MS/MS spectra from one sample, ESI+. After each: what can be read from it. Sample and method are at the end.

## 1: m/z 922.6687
87.044 : 185 [C4H7O2+] | 89.060 : 999 [C4H9O2+] | 91.888 : 42 | 91.891 : 46 | 129.914 : 24 | 131.071 : 40 [C6H11O3+] | 133.086 : 494 [C6H13O3+] | 146.825 : 27 | 177.112 : 117 [C8H17O4+] | 308.135 : 30 | 592.385 : 34 | 659.741 : 29 | 688.557 : 35
Assignment: Likely formula C45H92O17 ([M+NH4]+, ion C45H96NO17+). Likely class: Organooxygen compounds. Estimated probability 0.85. Observed at 6.0 min.
Structure candidates for C45H92O17 [M+NH4]+, most likely first: 41% CCCCCCCCCCCCCOCCOCCOCCOCCOCCOCCOCCOCCOCCOCCOCCOCCOCCOCCOCCOCCO; 3% CC(C)CCCCCCCCCCOCCOCCOCCOCCOCCOCCOCCOCCOCCOCCOCCOCCOCCOCCOCCOCCO; 56% other

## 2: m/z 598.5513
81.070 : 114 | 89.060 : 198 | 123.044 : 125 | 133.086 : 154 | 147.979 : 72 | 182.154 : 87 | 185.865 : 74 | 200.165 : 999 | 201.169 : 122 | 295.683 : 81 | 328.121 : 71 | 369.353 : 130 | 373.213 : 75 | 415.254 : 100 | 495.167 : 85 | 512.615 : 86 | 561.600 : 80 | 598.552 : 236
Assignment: Small ions: 133.086 C6H13O3+, 123.044 C7H7O2+, 89.060 C4H9O2+, 81.070 C6H9+. Observed at 6.1 min.

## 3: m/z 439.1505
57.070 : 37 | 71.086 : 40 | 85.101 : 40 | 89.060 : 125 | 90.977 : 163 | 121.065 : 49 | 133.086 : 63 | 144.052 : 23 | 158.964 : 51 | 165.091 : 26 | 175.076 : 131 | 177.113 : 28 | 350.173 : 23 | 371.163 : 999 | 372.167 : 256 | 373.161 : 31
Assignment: Small ions: 133.086 C6H13O3+, 89.060 C4H9O2+. Observed at 5.9 min.

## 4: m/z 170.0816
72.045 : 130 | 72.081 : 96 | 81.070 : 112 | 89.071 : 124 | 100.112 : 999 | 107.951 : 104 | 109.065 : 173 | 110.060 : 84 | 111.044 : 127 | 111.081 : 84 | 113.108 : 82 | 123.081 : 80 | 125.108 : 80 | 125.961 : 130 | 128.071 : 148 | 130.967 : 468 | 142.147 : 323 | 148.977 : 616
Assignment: Best ion formula, uncertain: C8H12NO3+. This spectrum alone may not be enough to confirm it. Much of the strong signal is not assigned to this ion. Observed at 10.0 min.

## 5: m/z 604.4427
57.070 : 42 [C4H9+] | 69.070 : 28 | 71.086 : 75 [C5H11+] | 83.086 : 38 | 85.101 : 73 [C6H13+] | 87.044 : 24 | 89.060 : 256 | 121.065 : 69 [C8H9O+] | 133.086 : 125 | 147.081 : 20 | 165.091 : 999 [C10H13O2+] | 166.095 : 53 | 177.113 : 33 | 261.221 : 27 | 262.225 : 26 | 305.248 : 82 [C20H33O2+]
Assignment: Best ion formula, uncertain: C32H62NO9+. Estimated probability 0.55. Observed at 6.0 min.

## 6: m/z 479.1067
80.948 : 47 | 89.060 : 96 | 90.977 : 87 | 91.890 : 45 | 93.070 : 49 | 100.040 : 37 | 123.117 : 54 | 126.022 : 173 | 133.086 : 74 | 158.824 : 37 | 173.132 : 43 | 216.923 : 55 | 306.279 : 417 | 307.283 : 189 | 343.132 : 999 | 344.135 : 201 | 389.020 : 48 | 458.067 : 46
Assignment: Small ions: 133.086 C6H13O3+, 123.117 C9H15+, 89.060 C4H9O2+. Observed at 5.1 min.

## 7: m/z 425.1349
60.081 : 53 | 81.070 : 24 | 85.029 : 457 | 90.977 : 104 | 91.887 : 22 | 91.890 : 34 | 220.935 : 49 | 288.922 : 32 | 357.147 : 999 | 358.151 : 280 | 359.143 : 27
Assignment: Small ions: 85.029 C4H5O2+, 60.081 C3H10N+. Observed at 5.5 min.

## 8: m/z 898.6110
57.070 : 153 [C4H9+] | 71.086 : 252 [C5H11+] | 73.065 : 69 [C4H9O+] | 85.101 : 147 [C6H13+] | 87.042 : 75 | 87.044 : 287 [C4H7O2+] | 89.060 : 999 [C4H9O2+] | 131.071 : 153 [C6H11O3+] | 133.086 : 549 [C6H13O3+] | 147.081 : 88 [C10H11O+] | 247.206 : 105 [C17H27O+] | 291.232 : 211 [C19H31O2+] | 322.933 : 70 | 387.994 : 65 | 519.931 : 75 | 547.909 : 74 | 586.910 : 75 | 683.719 : 85
Assignment: [M+NH4]+ of C45H84O16; a weak lead is CCCCCCCCCc1ccc(OCCOCCOCCOCCOCCOCCOCCOCCOCCOCCOCCOCCOCCOCCOCCO)cc1 or something close to it. Likely class: Phenol ethers. Estimated probability 0.52. Observed at 5.7 min.
Structure candidates for C45H84O16 [M+NH4]+, most likely first: 38% CCCCCCCCCc1ccc(OCCOCCOCCOCCOCCOCCOCCOCCOCCOCCOCCOCCOCCOCCOCCO)cc1; 6% CCCCCCCCCc1ccccc1OCCOCCOCCOCCOCCOCCOCCOCCOCCOCCOCCOCCOCCOCCOCCO; 4% CCC(C)CCC(CC)c1ccc(OCCOCCOCCOCCOCCOCCOCCOCCOCCOCCOCCOCCOCCOCCOCCO)cc1; 4% CCCCCCC(C)(C)c1ccc(OCCOCCOCCOCCOCCOCCOCCOCCOCCOCCOCCOCCOCCOCCOCCO)cc1; 3% CCCCCC(C)(CC)c1ccc(OCCOCCOCCOCCOCCOCCOCCOCCOCCOCCOCCOCCOCCOCCOCCO)cc1; 45% other

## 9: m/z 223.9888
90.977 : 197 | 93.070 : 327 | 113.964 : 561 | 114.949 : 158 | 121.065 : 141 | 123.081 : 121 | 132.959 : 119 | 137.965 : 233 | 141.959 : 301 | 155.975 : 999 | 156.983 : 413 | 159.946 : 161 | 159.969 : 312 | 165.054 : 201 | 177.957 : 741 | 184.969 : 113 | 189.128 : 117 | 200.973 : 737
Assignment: Likely inorganic or metal-containing ion. Estimated probability 0.80. Observed at 9.8 min.

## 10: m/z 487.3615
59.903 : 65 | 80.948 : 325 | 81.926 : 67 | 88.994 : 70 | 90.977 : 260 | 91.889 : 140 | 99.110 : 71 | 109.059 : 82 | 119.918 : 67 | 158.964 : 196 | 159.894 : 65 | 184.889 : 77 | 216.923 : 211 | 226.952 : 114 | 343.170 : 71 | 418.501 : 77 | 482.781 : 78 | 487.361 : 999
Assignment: The ion is C25H52NaO7+. This ion alone may not settle the call. Much of the strong signal is not assigned to this ion. Observed at 6.3 min.

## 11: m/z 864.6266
73.065 : 30 | 87.044 : 183 [C4H7O2+] | 89.060 : 999 [C4H9O2+] | 90.063 : 55 | 91.889 : 40 | 107.070 : 23 | 117.091 : 29 | 131.071 : 50 [C6H11O3+] | 133.086 : 600 [C6H13O3+] | 134.089 : 33 | 175.097 : 32 | 177.112 : 94 [C8H17O4+]
Assignment: Likely formula C42H86O16 ([M+NH4]+, ion C42H90NO16+). Estimated probability 0.89. Observed at 5.8 min.
Structure candidates for C42H86O16 [M+NH4]+, most likely first: 30% CCCCCCCCCCCCOCCOCCOCCOCCOCCOCCOCCOCCOCCOCCOCCOCCOCCOCCOCCO; 70% other

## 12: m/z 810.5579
57.070 : 132 [C4H9+] | 71.086 : 262 [C5H11+] | 73.065 : 29 | 85.101 : 183 [C6H13+] | 87.044 : 293 [C4H7O2+] | 89.060 : 999 [C4H9O2+] | 90.063 : 39 | 121.065 : 114 [C8H9O+] | 131.071 : 79 [C6H11O3+] | 133.086 : 482 [C6H13O3+] | 147.081 : 80 [C10H11O+] | 149.096 : 60 [C10H13O+] | 165.091 : 46 [C10H13O2+] | 175.097 : 41 [C8H15O4+] | 177.112 : 123 [C8H17O4+] | 247.206 : 132 [C17H27O+] | 291.232 : 193 [C19H31O2+] | 292.235 : 32
Assignment: [M+NH4]+ of C41H76O14; a weak lead is CCCCCCCCCc1ccc(OCCOCCOCCOCCOCCOCCOCCOCCOCCOCCOCCOCCOCCO)cc1 or something close to it. Estimated probability 0.52. Observed at 5.7 min.
Structure candidates for C41H76O14 [M+NH4]+, most likely first: 23% CCCCCCCCCc1ccc(OCCOCCOCCOCCOCCOCCOCCOCCOCCOCCOCCOCCOCCO)cc1; 5% CCCCCCC(C)(C)c1ccc(OCCOCCOCCOCCOCCOCCOCCOCCOCCOCCOCCOCCOCCO)cc1; 5% CCC(C)CCC(CC)c1ccc(OCCOCCOCCOCCOCCOCCOCCOCCOCCOCCOCCOCCOCCO)cc1; 3% CCCCCC(C)(CC)c1ccc(OCCOCCOCCOCCOCCOCCOCCOCCOCCOCCOCCOCCOCCO)cc1; 64% other

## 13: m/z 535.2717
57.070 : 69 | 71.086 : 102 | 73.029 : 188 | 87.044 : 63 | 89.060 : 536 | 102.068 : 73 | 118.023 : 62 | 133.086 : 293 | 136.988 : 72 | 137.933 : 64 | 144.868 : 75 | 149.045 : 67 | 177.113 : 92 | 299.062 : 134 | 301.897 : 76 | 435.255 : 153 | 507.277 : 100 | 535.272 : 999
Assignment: Precursor loses CO to 507.277. Small ions: 133.086 C6H13O3+, 89.060 C4H9O2+, 87.044 C4H7O2+, 73.029 C3H5O2+, 71.086 C5H11+, 57.070 C4H9+. Observed at 7.1 min.

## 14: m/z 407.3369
54.935 : 45 | 60.075 : 50 | 71.086 : 53 [C5H11+] | 89.060 : 999 | 90.977 : 126 | 105.070 : 59 [C8H9+] | 122.864 : 62 | 133.086 : 517 | 137.139 : 55 | 195.123 : 503 [C8H19O5+] | 200.210 : 59 | 210.034 : 55 | 215.924 : 58 | 239.149 : 217 [C10H23O6+ (C12H24 lost)] | 352.027 : 59
Assignment: Likely Laureth-5, CCCCCCCCCCCCOCCOCCOCCOCCOCCO or a close isomer (C22H46O6, [M+H]+). Likely class: Organooxygen compounds. Estimated probability 0.70. Observed at 6.0 min.
Structure candidates for C22H46O6 [M+H]+, most likely first: 70% Laureth-5, CCCCCCCCCCCCOCCOCCOCCOCCOCCO; 30% other

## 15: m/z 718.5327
52.986 : 46 | 71.977 : 48 | 87.044 : 100 [C4H7O2+] | 89.060 : 999 [C4H9O2+] | 91.891 : 70 | 121.921 : 49 | 133.086 : 460 [C6H13O3+] | 177.113 : 153 [C8H17O4+] | 308.063 : 51 | 386.677 : 52 | 413.188 : 52 | 461.356 : 52 | 654.515 : 57 [C34H72NO10+ (CH2O2 + H2O lost)]
Assignment: [M+NH4]+ of C35H72O13; a weak lead is CCCCCCCCCCCOCCOCCOCCOCCOCCOCCOCCOCCOCCOCCOCCOCCO or something close to it. Likely class: Organooxygen compounds. Estimated probability 0.63. Observed at 5.5 min.
Structure candidates for C35H72O13 [M+NH4]+, most likely first: 63% CCCCCCCCCCCOCCOCCOCCOCCOCCOCCOCCOCCOCCOCCOCCOCCO; 37% other

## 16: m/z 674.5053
87.044 : 64 [C4H7O2+] | 89.060 : 999 [C4H9O2+] | 91.890 : 135 | 97.101 : 70 [C7H13+] | 107.071 : 64 [C4H11O3+] | 133.086 : 615 [C6H13O3+] | 144.946 : 59 | 151.097 : 61 [C6H15O4+] | 177.112 : 97 [C8H17O4+] | 195.123 : 120 [C8H19O5+] | 292.937 : 56 | 386.662 : 61 | 432.441 : 62 | 520.359 : 64 | 576.626 : 63 | 576.680 : 63 | 622.259 : 82 | 630.601 : 65
Assignment: Best ion formula, uncertain: C33H72NO12+. Likely class: Organooxygen compounds. Estimated probability 0.64. Observed at 4.8 min.

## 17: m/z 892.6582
73.065 : 28 | 87.044 : 213 [C4H7O2+] | 89.060 : 999 [C4H9O2+] | 98.025 : 24 | 131.071 : 54 [C6H11O3+] | 133.086 : 581 [C6H13O3+] | 134.090 : 33 | 135.176 : 27 | 172.216 : 26 | 175.097 : 35 | 177.112 : 113 [C8H17O4+] | 194.108 : 27 | 194.237 : 26 | 441.305 : 31 | 456.814 : 31 | 501.121 : 27 | 506.948 : 39 | 705.953 : 33
Assignment: [M+NH4]+ of C44H90O16; a weak lead is CCCCCCCCCCCCCCOCCOCCOCCOCCOCCOCCOCCOCCOCCOCCOCCOCCOCCOCCOCCO or something close to it. Estimated probability 0.51. Observed at 6.3 min.
Structure candidates for C44H90O16 [M+NH4]+, most likely first: 33% CCCCCCCCCCCCCCOCCOCCOCCOCCOCCOCCOCCOCCOCCOCCOCCOCCOCCOCCOCCO; 67% other

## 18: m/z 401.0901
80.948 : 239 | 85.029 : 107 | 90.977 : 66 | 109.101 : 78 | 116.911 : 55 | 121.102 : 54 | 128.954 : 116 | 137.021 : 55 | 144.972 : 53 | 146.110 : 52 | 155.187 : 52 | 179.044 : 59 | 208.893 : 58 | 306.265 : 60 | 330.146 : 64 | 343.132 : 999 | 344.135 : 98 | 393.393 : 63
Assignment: Small ions: 121.102 C9H13+, 109.101 C8H13+, 85.029 C4H5O2+. Observed at 5.2 min.

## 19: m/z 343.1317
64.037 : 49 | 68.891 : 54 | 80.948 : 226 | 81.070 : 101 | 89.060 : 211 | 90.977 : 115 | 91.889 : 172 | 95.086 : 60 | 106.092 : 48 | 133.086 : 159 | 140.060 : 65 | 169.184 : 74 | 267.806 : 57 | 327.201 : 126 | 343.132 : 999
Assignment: Small ions: 133.086 C6H13O3+, 95.086 C7H11+, 89.060 C4H9O2+, 81.070 C6H9+. Observed at 5.3 min.

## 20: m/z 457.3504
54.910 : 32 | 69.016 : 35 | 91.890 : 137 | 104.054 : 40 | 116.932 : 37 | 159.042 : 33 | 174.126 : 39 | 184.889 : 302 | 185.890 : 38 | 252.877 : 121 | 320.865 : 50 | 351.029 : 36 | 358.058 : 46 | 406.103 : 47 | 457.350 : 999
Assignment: The ion is C24H50NaO6+. This ion alone may not settle the call. Observed at 6.6 min.

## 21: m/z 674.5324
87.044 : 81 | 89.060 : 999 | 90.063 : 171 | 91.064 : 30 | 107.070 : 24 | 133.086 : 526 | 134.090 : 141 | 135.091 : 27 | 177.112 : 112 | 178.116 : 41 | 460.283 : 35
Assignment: Small ions: 133.086 C6H13O3+, 89.060 C4H9O2+, 87.044 C4H7O2+. Observed at 6.5 min.

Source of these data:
Organism or sample type: Mus musculus
Instrument: Q Exactive
Treatment: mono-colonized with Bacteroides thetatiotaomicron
Material: feces
Title: Mono-Colonized GF Reporter Mice
Keywords: Germ-free, Mouse
